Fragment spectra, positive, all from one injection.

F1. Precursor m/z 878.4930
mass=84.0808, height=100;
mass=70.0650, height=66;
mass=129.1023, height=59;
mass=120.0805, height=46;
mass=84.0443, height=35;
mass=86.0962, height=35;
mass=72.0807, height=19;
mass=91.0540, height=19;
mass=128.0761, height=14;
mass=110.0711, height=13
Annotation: Small ions: 129.1023 C6H13N2O+, 120.0805 C8H10N+, 110.0711 C5H8N3+, 91.0540 C7H7+, 86.0962 C5H12N+, 84.0808 C5H10N+, 84.0443 C4H6NO+, 72.0807 C4H10N+, 70.0650 C4H8N+. Possible markers: 120.0805 (phenylalanine immonium), 91.0540 (benzyl or tropylium), 86.0962 (leucine or isoleucine immonium).

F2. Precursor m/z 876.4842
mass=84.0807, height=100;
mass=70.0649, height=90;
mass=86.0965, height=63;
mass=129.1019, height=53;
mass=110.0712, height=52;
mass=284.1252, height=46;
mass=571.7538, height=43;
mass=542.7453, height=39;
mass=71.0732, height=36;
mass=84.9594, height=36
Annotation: Small ions: 110.0712 C5H8N3+, 86.0965 C5H12N+, 84.0807 C5H10N+, 70.0649 C4H8N+. Possible markers: 110.0712 (histidine immonium), 86.0965 (leucine or isoleucine immonium), 84.0807 (lysine or pipecolate immonium).

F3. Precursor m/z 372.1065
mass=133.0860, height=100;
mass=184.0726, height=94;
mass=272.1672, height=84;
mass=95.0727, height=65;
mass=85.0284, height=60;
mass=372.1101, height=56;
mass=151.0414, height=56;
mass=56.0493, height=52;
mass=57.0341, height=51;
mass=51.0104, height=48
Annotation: Small ions: 133.0860 C6H13O3+, 85.0284 C4H5O2+, 57.0341 C3H5O+, 56.0493 C3H6N+. Possible markers: 133.0860 (polyethylene glycol unit).

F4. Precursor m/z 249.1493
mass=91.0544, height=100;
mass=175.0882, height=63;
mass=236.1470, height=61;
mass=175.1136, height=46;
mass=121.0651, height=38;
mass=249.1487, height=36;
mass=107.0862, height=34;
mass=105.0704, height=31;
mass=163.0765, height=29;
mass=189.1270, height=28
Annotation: Ion formula C15H21O3+; adduct and structure open.

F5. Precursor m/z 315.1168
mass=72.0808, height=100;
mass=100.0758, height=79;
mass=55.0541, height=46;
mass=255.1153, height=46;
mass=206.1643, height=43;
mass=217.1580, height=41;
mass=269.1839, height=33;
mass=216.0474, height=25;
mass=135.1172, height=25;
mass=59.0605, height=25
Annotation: Ranked ion formulas (unconfirmed): C17H19N2O2S+ (75% of fragment height); C11H20N2NaO7+ (68% of fragment height). If right, neutral C17H18N2O2S, [M+H]+. If C17H19N2O2S+: main product ions: 216.0474 C12H10NOS+, 135.1172 C10H15+, 100.0758 C5H10NO+, 72.0808 C4H10N+, 59.0605 C2H7N2+, 55.0541 C4H7+.

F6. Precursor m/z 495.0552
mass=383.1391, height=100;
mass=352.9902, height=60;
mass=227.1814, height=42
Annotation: Tentative composition C20H26BrNaO6P+. Confidence 0.54.
Assigned peaks: 352.9902 C13H16BrNaO3P+; 383.1391 C20H25NaO4P+

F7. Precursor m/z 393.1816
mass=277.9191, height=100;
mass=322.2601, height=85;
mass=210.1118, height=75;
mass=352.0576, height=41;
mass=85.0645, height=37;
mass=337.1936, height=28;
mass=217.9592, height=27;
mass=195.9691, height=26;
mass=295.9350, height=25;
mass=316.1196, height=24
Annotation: Likely formula C23H24N2O4 ([M+H]+, ion C23H25N2O4+).

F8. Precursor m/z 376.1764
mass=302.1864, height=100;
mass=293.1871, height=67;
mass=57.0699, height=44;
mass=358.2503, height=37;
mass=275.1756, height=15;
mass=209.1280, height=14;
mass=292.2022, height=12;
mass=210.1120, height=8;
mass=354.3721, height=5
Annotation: Small ions: 57.0699 C4H9+. Ranked ion formulas (unconfirmed): C18H28ClN3NaO2+ (81% of fragment height).
